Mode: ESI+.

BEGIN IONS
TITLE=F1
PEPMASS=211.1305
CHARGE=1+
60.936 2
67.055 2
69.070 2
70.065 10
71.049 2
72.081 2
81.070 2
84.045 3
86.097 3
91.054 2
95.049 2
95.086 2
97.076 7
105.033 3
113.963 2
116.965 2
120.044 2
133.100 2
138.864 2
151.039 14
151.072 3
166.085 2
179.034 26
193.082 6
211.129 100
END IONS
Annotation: Fragments with one fitting formula: 86.097 C5H12N+, 72.081 C4H10N+, 71.049 C4H7O+, 69.070 C5H9+. No confident formula. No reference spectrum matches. Observed at 1.9 min.

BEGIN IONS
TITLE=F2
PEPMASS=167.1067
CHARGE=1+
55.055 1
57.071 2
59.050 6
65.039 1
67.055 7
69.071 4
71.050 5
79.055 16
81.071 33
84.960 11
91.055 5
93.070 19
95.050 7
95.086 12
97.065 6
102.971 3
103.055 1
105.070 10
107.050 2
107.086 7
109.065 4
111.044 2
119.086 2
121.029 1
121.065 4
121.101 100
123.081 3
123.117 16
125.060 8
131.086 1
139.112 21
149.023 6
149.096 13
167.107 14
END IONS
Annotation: Fragments with one fitting formula: 149.096 C10H13O+, 139.112 C9H15O+, 125.060 C7H9O2+, 123.117 C9H15+, 121.101 C9H13+, 107.086 C8H11+, 105.070 C8H9+, 97.065 C6H9O+, 95.086 C7H11+, 95.050 C6H7O+, 93.070 C7H9+. No confident formula. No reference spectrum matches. Observed at 2.0 min.

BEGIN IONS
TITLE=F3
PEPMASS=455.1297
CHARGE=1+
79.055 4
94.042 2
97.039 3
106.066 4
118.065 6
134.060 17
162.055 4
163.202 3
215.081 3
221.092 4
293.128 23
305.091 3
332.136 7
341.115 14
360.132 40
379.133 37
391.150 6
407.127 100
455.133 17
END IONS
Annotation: Fragments with one fitting formula: 118.065 C8H8N+. No confident formula. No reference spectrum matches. Observed at 2.5 min.

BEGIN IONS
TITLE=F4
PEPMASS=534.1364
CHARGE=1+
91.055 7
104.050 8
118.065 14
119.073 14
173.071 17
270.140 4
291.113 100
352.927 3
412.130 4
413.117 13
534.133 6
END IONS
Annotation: Fragments with one fitting formula: 118.065 C8H8N+, 104.050 C7H6N+, 91.055 C7H7+. No confident formula. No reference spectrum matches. Observed at 2.6 min.

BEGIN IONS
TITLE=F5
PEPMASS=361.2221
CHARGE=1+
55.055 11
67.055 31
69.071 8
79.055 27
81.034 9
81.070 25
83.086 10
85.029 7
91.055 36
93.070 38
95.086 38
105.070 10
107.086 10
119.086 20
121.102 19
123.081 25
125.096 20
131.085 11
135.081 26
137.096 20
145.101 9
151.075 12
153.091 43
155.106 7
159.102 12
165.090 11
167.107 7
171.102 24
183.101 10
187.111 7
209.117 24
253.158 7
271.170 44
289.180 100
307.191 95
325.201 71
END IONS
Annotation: Fragments with one fitting formula: 171.102 C9H15O3+, 167.107 C10H15O2+, 159.102 C8H15O3+, 145.101 C11H13+, 137.096 C9H13O+, 135.081 C9H11O+, 131.085 C10H11+, 123.081 C8H11O+, 121.102 C9H13+, 119.086 C9H11+, 107.086 C8H11+, 105.070 C8H9+, 95.086 C7H11+, 93.070 C7H9+, 91.055 C7H7+, 85.029 C4H5O2+, 83.086 C6H11+, 81.070 C6H9+, 81.034 C5H5O+, 79.055 C6H7+, 69.071 C5H9+. No confident formula. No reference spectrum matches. Observed at 2.7 min.

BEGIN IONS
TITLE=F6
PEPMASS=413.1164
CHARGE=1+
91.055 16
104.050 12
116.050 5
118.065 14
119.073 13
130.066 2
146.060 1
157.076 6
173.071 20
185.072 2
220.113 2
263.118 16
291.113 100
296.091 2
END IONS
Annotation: Fragments with one fitting formula: 157.076 C10H9N2+, 118.065 C8H8N+, 104.050 C7H6N+, 91.055 C7H7+. No confident formula. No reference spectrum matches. Observed at 2.9 min.

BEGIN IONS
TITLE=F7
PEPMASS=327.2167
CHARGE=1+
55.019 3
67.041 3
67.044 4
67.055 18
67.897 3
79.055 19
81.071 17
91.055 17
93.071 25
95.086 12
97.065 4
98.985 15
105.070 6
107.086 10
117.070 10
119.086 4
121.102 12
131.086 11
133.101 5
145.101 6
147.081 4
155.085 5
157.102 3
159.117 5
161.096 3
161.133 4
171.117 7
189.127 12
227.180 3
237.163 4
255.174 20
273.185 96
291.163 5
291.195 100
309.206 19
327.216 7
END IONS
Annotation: Fragments with one fitting formula: 133.101 C10H13+, 121.102 C9H13+, 117.070 C9H9+, 107.086 C8H11+, 105.070 C8H9+, 95.086 C7H11+, 93.071 C7H9+, 91.055 C7H7+. No confident formula. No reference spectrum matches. Observed at 3.0 min.

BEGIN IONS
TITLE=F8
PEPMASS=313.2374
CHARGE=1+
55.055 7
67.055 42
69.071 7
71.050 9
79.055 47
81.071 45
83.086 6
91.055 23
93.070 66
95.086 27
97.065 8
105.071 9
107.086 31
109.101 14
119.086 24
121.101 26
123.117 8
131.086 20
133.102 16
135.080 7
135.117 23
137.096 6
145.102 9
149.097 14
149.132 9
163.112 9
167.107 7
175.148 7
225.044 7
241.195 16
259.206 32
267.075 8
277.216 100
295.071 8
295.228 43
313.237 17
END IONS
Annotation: Fragments with one fitting formula: 167.107 C10H15O2+, 135.117 C10H15+, 123.117 C9H15+, 121.101 C9H13+, 109.101 C8H13+, 107.086 C8H11+, 97.065 C6H9O+, 95.086 C7H11+, 93.070 C7H9+, 91.055 C7H7+, 83.086 C6H11+. No confident formula. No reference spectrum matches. Observed at 3.0 min.

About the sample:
Organism: Epicoccum nigrum
MS platform: Q Exactive Plus
Preparation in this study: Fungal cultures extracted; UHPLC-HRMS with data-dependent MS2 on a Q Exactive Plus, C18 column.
Method: UHPLC-HRMS ddMS2 C18 Q Exactive Plus
Dataset: environmental fungi dataset 01
